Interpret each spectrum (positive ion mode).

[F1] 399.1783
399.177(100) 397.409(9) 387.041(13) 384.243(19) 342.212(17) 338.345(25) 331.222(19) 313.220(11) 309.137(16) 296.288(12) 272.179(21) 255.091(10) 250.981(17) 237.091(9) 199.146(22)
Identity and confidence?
Tentative composition C21H28NaO6+. Another ion of the same compound would help confirm this. tR 4.3 min.

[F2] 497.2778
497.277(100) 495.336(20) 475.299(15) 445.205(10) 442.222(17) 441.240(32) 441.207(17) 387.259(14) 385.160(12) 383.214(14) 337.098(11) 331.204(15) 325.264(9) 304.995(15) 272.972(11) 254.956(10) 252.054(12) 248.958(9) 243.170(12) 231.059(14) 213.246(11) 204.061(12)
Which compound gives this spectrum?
Tentative composition C28H43NaO4P+. Another ion of the same compound would help confirm this. tR 7.9 min.

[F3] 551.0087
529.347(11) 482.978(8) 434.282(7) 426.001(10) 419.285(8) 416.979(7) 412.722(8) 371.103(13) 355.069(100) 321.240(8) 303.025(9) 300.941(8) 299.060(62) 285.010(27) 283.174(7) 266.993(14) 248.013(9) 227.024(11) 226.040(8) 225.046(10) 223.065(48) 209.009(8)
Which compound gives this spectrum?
Reads as siloxane background ion. This scan alone may not settle the call. tR 8.6 min.

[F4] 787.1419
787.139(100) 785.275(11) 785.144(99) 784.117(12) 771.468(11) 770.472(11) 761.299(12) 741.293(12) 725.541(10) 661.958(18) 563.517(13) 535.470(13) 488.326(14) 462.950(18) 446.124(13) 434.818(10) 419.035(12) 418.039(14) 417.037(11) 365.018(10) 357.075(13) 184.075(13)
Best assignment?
Tentative composition C37H36N2NaO10S3+. tR 8.7 min.

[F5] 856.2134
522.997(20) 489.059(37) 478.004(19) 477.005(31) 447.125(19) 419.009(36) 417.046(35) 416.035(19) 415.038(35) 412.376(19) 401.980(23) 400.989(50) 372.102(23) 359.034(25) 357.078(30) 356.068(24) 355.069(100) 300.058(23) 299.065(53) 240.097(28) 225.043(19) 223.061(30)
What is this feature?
Tentative composition C42H40NaO18+. What was isolated is the M+1 isotope of that ion. tR 9.0 min.

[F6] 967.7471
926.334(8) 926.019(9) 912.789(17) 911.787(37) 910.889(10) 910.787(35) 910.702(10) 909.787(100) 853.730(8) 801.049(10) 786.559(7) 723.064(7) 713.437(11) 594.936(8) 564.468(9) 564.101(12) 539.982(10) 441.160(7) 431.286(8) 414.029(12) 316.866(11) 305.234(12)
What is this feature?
Tentative composition C55H104N2O9P+. Much of the strong signal is not assigned to this ion. tR 11.5 min.

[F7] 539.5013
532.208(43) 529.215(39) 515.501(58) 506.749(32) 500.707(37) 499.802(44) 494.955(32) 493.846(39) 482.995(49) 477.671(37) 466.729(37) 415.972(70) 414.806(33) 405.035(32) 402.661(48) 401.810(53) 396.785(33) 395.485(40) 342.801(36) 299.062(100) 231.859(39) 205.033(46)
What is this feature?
Reads as inorganic or metal-containing ion. tR 12.2 min.

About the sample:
Mass spectrometer: maXis
Study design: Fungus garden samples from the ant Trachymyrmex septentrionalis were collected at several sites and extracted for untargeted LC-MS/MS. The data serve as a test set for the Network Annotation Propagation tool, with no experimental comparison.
Run details: run type: blank; method: C18 reversed phase, ESI, maXis Q-TOF
Title: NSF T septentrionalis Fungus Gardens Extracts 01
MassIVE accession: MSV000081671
